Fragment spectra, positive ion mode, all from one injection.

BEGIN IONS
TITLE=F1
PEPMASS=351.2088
57.0699 6 C4H9+
116.0522 33 C5H10NS+
123.0256 8 C7H7S+
128.1421 4 C8H18N+
156.1373 36 C9H18NO+
172.1143 100 C9H18NS+
173.1166 7
194.0623 4 C10H12NOS+
292.1716 9 C17H26NOS+ (loss of C2H5NO)
309.1980 56 C17H29N2OS+ (loss of C2H2O)
310.1999 6
351.2076 49 C19H31N2O2S+ precursor
END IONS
C19H31N2O2S+; most likely C19H30N2O2S as [M+H]+. No structure assigned. Eluted at 9.4 min.

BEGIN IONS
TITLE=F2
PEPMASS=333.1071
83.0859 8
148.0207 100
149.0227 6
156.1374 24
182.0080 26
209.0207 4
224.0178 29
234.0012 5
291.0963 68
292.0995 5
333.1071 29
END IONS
Neutral losses: C2H2O to 291.0963. Fragments with one fitting formula: 83.0859 C6H11+. Eluted at 9.4 min.

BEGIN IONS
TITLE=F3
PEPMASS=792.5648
45.0330 5 C2H5O+
71.0841 5 C5H11+
85.1001 17 C6H13+
87.0432 6 C4H7O2+
89.0587 100 C4H9O2+
117.0903 6 C6H13O2+
133.0848 55 C6H13O3+
141.1628 8 C10H21+
177.1116 11 C8H17O4+
792.5619 20 C38H82NO15+ precursor
END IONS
Tentatively CCCCCCCCCCOCCOCCOCCOCCOCCOCCOCCOCCOCCOCCOCCOCCOCCOCCO or a related isomer (C38H78O15, [M+NH4]+). Likely class: Organooxygen compounds. Eluted at 9.7 min.
Ranked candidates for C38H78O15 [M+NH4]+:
- CCCCCCCCCCOCCOCCOCCOCCOCCOCCOCCOCCOCCOCCOCCOCCOCCOCCO (0.70)
- none of these (0.30)

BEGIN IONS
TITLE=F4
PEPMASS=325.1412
88.0212 23
105.0335 11 C7H5O+
115.0321 59
152.0618 25
165.0691 27 C13H9+
166.0761 11
167.0846 44 C13H11+
176.0611 13
177.0689 38 C14H9+
178.0767 100
179.0841 66 C14H11+
195.0795 14 C14H11O+
197.1098 18
205.0666 13
223.0743 91 C15H11O2+
233.0588 49
251.0692 46 C16H11O3+ (loss of C4H10O)
251.1052 48 C17H15O2+ (loss of C3H6O2)
END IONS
[M+H]+ of C20H20O4; best candidate, uncertain: diethyl (E)-2,3-diphenylbut-2-enedioate, CCOC(=O)C(=C(C(=O)OCC)c1ccccc1)c1ccccc1. Eluted at 9.5 min.
Ranked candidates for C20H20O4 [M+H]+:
- diethyl (E)-2,3-diphenylbut-2-enedioate, CCOC(=O)C(=C(C(=O)OCC)c1ccccc1)c1ccccc1 (0.57)
- none of these (0.43)

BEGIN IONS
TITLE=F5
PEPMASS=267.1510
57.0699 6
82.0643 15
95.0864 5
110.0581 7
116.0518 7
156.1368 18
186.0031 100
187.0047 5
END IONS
Fragments with one fitting formula: 82.0643 C5H8N+, 57.0699 C4H9+. Eluted at 9.3 min.

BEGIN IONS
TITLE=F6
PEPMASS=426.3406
45.0334 6 C2H5O+
71.0849 8 C5H11+
85.1004 11 C6H13+
89.0586 76 C4H9O2+
127.1472 7 C9H19+
133.0852 91 C6H13O3+
171.1731 12 C11H23O+
177.1106 44 C8H17O4+
215.1981 25 C13H27O2+
221.1344 4
259.2242 9
283.1725 60 C12H27O7+
409.3133 100 C21H45O7+ (loss of NH3)
410.3172 16
END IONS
[M+NH4]+ of C21H44O7; best candidate, uncertain: CCCCCCCCCOCCOCCOCCOCCOCCOCCO. Likely class: Organooxygen compounds. Eluted at 9.4 min.
Ranked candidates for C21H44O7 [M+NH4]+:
- CCCCCCCCCOCCOCCOCCOCCOCCOCCO (0.63)
- none of these (0.37)

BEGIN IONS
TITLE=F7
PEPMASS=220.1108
65.0378 3 C5H5+
91.0525 1 C7H7+ benzyl/tropylium
92.0489 25 C6H6N+
93.0558 7
102.0457 1
115.0535 24 C9H7+
116.0596 9
128.0610 26
140.0555 1
142.0634 10 C10H8N+ (*N=C1CC=Cc2ccccc21)
143.0721 27
144.0740 3
155.0609 2
165.0514 1
203.0869 3
205.0874 4
220.1103 100 C16H14N+ precursor
END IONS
Likely N-phenyl-2H-naphthalen-1-imine, C1=Cc2ccccc2C(=Nc2ccccc2)C1 (C16H13N, [M+H]+). Likely class: Naphthalenes. Eluted at 9.6 min.
Ranked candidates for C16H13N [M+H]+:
- N-phenyl-2H-naphthalen-1-imine, C1=Cc2ccccc2C(=Nc2ccccc2)C1 (0.71)
- N-phenyl-1H-naphthalen-2-imine, C1=Cc2ccccc2CC1=Nc1ccccc1 (0.06)
- none of these (0.23)

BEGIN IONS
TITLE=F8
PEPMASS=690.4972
45.0337 5 C2H5O+
71.0848 13 C5H11+
85.1009 14 C6H13+
87.0432 6 C4H7O2+
89.0590 100 C4H9O2+
100.1108 6
117.0899 9 C6H13O2+
133.0849 45 C6H13O3+
177.1108 8 C8H17O4+
221.1350 5
673.4629 4
690.4962 59 C33H72NO13+ precursor
END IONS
[M+NH4]+ of C33H68O13; best candidate, uncertain: CCCCCCCCCOCCOCCOCCOCCOCCOCCOCCOCCOCCOCCOCCOCCO. Likely class: Organooxygen compounds. Eluted at 9.4 min.
Ranked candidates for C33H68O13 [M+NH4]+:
- CCCCCCCCCOCCOCCOCCOCCOCCOCCOCCOCCOCCOCCOCCOCCO (0.52)
- none of these (0.48)

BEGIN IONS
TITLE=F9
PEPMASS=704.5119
71.0854 4 C5H11+
85.1005 14 C6H13+
87.0437 10 C4H7O2+
89.0589 94 C4H9O2+
117.0903 6 C6H13O2+
133.0852 48 C6H13O3+
141.1620 4 C10H21+
177.1105 11 C8H17O4+
687.4843 6 C34H71O13+ (loss of NH3)
704.5117 100 C34H74NO13+ precursor
END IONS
Tentatively CCCCCCCCCCOCCOCCOCCOCCOCCOCCOCCOCCOCCOCCOCCOCCO or a related isomer (C34H70O13, [M+NH4]+). Likely class: Organooxygen compounds. Eluted at 9.7 min.
Ranked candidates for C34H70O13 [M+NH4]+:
- CCCCCCCCCCOCCOCCOCCOCCOCCOCCOCCOCCOCCOCCOCCOCCO (0.54)
- none of these (0.46)

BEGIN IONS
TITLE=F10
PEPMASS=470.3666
71.0850 4 C5H11+
85.1012 7 C6H13+
89.0592 52 C4H9O2+
133.0852 62 C6H13O3+
171.1752 10
177.1113 35 C8H17O4+
215.1996 20 C13H27O2+
221.1375 8 C10H21O5+
259.2245 17
327.2003 29 C14H31O8+
453.3403 100 C23H49O8+ (loss of NH3)
454.3432 22
470.3659 22 C23H52NO8+ precursor
END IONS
[M+NH4]+ of C23H48O8; best candidate, uncertain: CCCCCCCCCOCCOCCOCCOCCOCCOCCOCCO. Likely class: Organooxygen compounds. Eluted at 9.4 min.
Ranked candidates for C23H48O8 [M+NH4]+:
- CCCCCCCCCOCCOCCOCCOCCOCCOCCOCCO (0.53)
- none of these (0.47)

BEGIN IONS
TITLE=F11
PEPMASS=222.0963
57.0701 16 C4H9+
59.9905 7 CH2NS+
91.0542 4 C7H7+
105.0339 4
116.0525 100 C5H10NS+
118.0478 5
128.1411 5
152.0618 16
165.0703 20
166.0765 5
167.0848 25
168.0921 5
172.1147 37 C9H18NS+ (loss of H2OS)
177.0707 9
178.0753 6
194.0729 6
195.0795 14
204.0856 4 C9H18NS2+ (loss of H2O)
END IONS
Tentative composition C9H20NOS2+. The call may need more than this one scan. Eluted at 9.4 min.
Ranked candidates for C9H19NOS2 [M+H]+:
- hydroxy N,N-dibutylcarbamodithioate, CCCCN(CCCC)C(=S)SO (0.32)
- none of these (0.68)

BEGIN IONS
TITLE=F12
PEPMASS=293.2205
57.0694 25 C4H9+
81.0699 10 C6H9+
83.0851 5 C6H11+
93.0702 11 C7H9+
95.0847 9 C7H11+
100.0749 26 C5H10NO+
107.0859 5 C8H11+
109.0102 4
125.0942 8 C8H13O+
130.1611 5
135.1145 4
156.1369 100 C9H18NO+
157.1408 6
167.9920 13
180.9999 4
181.0881 5
236.0573 11
END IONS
Tentative composition C17H29N2O2+. Eluted at 9.7 min.

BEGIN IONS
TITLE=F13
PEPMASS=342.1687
105.0321 5 C7H5O+
152.0607 9
156.1373 21 C9H18NO+
165.0693 11 C13H9+
167.0846 66 C13H11+
168.0886 8
177.0685 20 C14H9+
178.0767 31
179.0852 5 C14H11+
195.0789 16 C14H11O+
205.0763 9
223.0745 24 C15H11O2+
251.0686 100
252.0730 10
279.1005 42 C18H15O3+ (loss of C2H9NO)
END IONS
Composition C20H24NO4+; not identified further. Eluted at 9.5 min.

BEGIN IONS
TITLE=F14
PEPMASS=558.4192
45.0333 5 C2H5O+
71.0852 6 C5H11+
85.1001 12 C6H13+
87.0436 4 C4H7O2+
89.0588 63 C4H9O2+
117.0905 3 C6H13O2+
133.0848 32 C6H13O3+
171.1730 5 C11H23O+
177.1107 19 C8H17O4+
215.2001 14 C13H27O2+
221.1364 4 C10H21O5+
259.2255 10 C15H31O3+
415.2542 6 C18H39O10+
541.3916 58 C27H57O10+ (loss of NH3)
542.3936 16
558.4182 100 C27H60NO10+ precursor
END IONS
[M+NH4]+ of C27H56O10; best candidate, uncertain: CCCCCCCCCOCCOCCOCCOCCOCCOCCOCCOCCOCCO. Likely class: Organooxygen compounds. Eluted at 9.4 min.
Ranked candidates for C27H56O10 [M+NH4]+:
- CCCCCCCCCOCCOCCOCCOCCOCCOCCOCCOCCOCCO (0.53)
- none of these (0.47)

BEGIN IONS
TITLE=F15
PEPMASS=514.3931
45.0333 5 C2H5O+
71.0853 7 C5H11+
85.1008 13 C6H13+
87.0431 4 C4H7O2+
89.0589 66 C4H9O2+
117.0893 4 C6H13O2+
133.0852 54 C6H13O3+
171.1724 7 C11H23O+
177.1111 33 C8H17O4+
215.1989 21 C13H27O2+
221.1362 9 C10H21O5+
259.2247 13 C15H31O3+
371.2253 17 C16H35O9+
497.3655 100 C25H53O9+ (loss of NH3)
498.3698 19
514.3925 63 C25H56NO9+ precursor
END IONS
[M+NH4]+ of C25H52O9; best candidate, uncertain: CCCCCCCCCOCCOCCOCCOCCOCCOCCOCCOCCO. Eluted at 9.4 min.
Ranked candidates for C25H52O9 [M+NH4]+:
- CCCCCCCCCOCCOCCOCCOCCOCCOCCOCCOCCO (0.53)
- none of these (0.47)

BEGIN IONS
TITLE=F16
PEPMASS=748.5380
71.0855 5 C5H11+
85.1007 14 C6H13+
87.0438 9 C4H7O2+
89.0593 100 C4H9O2+
117.0897 6 C6H13O2+
133.0853 51 C6H13O3+
177.1114 10 C8H17O4+
748.5393 54 C36H78NO14+ precursor
END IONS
Tentatively CCCCCCCCCCOCCOCCOCCOCCOCCOCCOCCOCCOCCOCCOCCOCCOCCO or a related isomer (C36H74O14, [M+NH4]+). Likely class: Organooxygen compounds. Eluted at 9.7 min.
Ranked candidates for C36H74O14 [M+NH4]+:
- CCCCCCCCCCOCCOCCOCCOCCOCCOCCOCCOCCOCCOCCOCCOCCOCCO (0.60)
- none of these (0.40)

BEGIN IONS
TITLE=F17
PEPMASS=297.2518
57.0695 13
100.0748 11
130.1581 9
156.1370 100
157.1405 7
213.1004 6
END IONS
Candidate ion formulas, none certain: C17H33N2O2+ (score 0.81, explains 75%). If C17H33N2O2+: main product ions: 156.1370 C9H18NO+, 130.1581 C8H20N+, 100.0748 C5H10NO+, 57.0695 C4H9+. Eluted at 9.5 min.

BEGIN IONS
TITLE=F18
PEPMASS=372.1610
124.0209 20 C6H6NS+
132.0800 100 C9H10N+
133.0836 6
136.0210 6 C7H6NS+
137.0049 22 C7H5OS+
149.0592 7 C9H9O2+
169.0307 7 C8H9O2S+
175.1345 70
176.1388 5
178.0308 5 C9H8NOS+
206.0986 59 C12H16NS+
207.1013 4
372.1612 12 C21H26NO3S+ precursor
END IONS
C21H26NO3S+; most likely C21H25NO3S as [M+H]+. No structure assigned. Eluted at 9.5 min.

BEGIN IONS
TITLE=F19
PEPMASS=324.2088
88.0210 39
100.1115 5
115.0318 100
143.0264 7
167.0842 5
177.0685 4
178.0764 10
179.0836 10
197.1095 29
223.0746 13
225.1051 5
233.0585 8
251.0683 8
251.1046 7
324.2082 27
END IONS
Fragments with one fitting formula: 100.1115 C6H14N+. Candidate ion formulas, none certain: C17H30N3OS+ (score 0.20, explains 76%). Eluted at 9.5 min.

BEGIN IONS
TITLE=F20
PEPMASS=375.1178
83.0853 31 C6H11+
92.0494 6 C6H6N+
110.0964 17 C7H12N+
116.0169 7 C4H6NOS+
119.0601 35 C7H7N2+
120.0438 92
121.0479 6
126.0549 7 C6H8NO2+
136.0209 8 C7H6NS+
148.0208 100 C8H6NS+
149.0267 7
156.1390 9
182.0081 15 C8H8NS2+
224.0191 36 C10H10NOS2+
225.0195 7
276.0130 27 C13H10NO2S2+ (loss of C6H13N)
333.1068 19 C17H21N2OS2+ (loss of C2H2O)
375.1169 21 C19H23N2O2S2+ precursor
END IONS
Tentative composition C19H23N2O2S2+. Eluted at 9.6 min.

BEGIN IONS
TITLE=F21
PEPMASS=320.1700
57.0694 6 C4H9+
116.0520 23 C5H10NS+
172.1140 100 C9H18NS+
246.0973 12 C11H20NOS2+ (loss of C4H10O)
302.1578 4 C15H28NOS2+ (loss of H2O)
END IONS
Tentative composition C15H30NO2S2+. Eluted at 9.5 min.
Ranked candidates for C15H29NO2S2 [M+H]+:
- butyl 2-(dibutylcarbamothioylsulfanyl)acetate, CCCCOC(=O)CSC(=S)N(CCCC)CCCC (0.12)
- none of these (0.88)

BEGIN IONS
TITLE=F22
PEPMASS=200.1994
41.0384 2 C3H5+
57.0696 2 C4H9+
74.0600 2 C3H8NO+
88.0747 17 C4H10NO+
102.0907 11 C5H12NO+ (loss of C7H14)
116.1077 3
130.1230 2 C7H16NO+ (loss of C5H10)
143.0742 2
200.1991 100 C12H26NO+ precursor
END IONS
Likely Dodecanamide, CCCCCCCCCCCC(N)=O or a close isomer (C12H25NO, [M+H]+). Likely class: Fatty Acyls. Eluted at 9.3 min.
Ranked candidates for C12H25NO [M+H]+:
- Dodecanamide, CCCCCCCCCCCC(N)=O (0.81)
- none of these (0.19)

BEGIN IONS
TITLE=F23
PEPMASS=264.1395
80.0490 9 C5H6N+
124.0208 45 C6H6NS+
149.0284 14
164.0519 100 C9H10NS+
165.0550 8
182.0619 4 C9H12NOS+ (loss of C6H10)
206.0986 61 C12H16NS+ (loss of C3H6O)
207.1012 6
264.1396 9 C15H22NOS+ precursor
END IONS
Tentative composition C15H22NOS+. Eluted at 9.7 min.

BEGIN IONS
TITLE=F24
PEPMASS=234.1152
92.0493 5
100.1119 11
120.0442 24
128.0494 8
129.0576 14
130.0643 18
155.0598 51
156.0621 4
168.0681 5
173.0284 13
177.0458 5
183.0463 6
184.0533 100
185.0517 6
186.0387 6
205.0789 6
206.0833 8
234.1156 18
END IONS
Fragments with one fitting formula: 100.1119 C6H14N+. Eluted at 9.4 min.

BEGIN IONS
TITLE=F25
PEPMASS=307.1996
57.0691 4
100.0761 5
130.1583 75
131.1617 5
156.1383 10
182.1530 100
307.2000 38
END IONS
Candidate ion formulas, none certain: C17H27N2O3+ (score 0.60, explains 85%). Top candidate: [M+H]+ of C17H26N2O3. If C17H27N2O3+: assigned ions: 182.1530 C11H20NO+, 156.1383 C9H18NO+, 130.1583 C8H20N+, 100.0761 C5H10NO+, 57.0691 C4H9+. Eluted at 9.3 min.

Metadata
Mass spectrometer: ESI-qQTOF Impact II
Study design: Streptomyces sp. BRA-346 was cultured in A1 medium with or without chemical elicitors to induce epoxyketone peptide production. Crude ethyl acetate extracts and 50% methanol C8 fractions were compared by UPLC-MS/MS and molecular networking.
This injection: medium: A1 medium; run type: medium control
Study: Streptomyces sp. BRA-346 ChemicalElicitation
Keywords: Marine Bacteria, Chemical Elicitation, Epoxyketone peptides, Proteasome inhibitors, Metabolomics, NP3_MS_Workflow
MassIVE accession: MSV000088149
